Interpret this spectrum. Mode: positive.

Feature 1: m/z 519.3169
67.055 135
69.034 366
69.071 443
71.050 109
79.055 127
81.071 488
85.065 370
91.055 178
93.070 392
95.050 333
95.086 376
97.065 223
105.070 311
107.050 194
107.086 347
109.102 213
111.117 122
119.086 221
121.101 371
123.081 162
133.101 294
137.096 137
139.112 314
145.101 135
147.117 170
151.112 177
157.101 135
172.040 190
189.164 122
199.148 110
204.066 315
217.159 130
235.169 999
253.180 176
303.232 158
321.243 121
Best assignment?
Small ions: 157.101 C12H13+, 151.112 C10H15O+, 139.112 C9H15O+, 133.101 C10H13+, 123.081 C8H11O+, 121.101 C9H13+, 119.086 C9H11+, 111.117 C8H15+, 109.102 C8H13+, 107.086 C8H11+, 107.050 C7H7O+, 105.070 C8H9+, 97.065 C6H9O+, 95.086 C7H11+, 95.050 C6H7O+, 93.070 C7H9+, 91.055 C7H7+, 85.065 C5H9O+, 81.071 C6H9+, 71.050 C4H7O+. Often a marker: 91.055 (benzyl or tropylium); isomers are possible. No formula scored well. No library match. CE 27.5.

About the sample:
Species named by the depositors: Bletilla striata
Mass spectrometer: Q Exactive
Data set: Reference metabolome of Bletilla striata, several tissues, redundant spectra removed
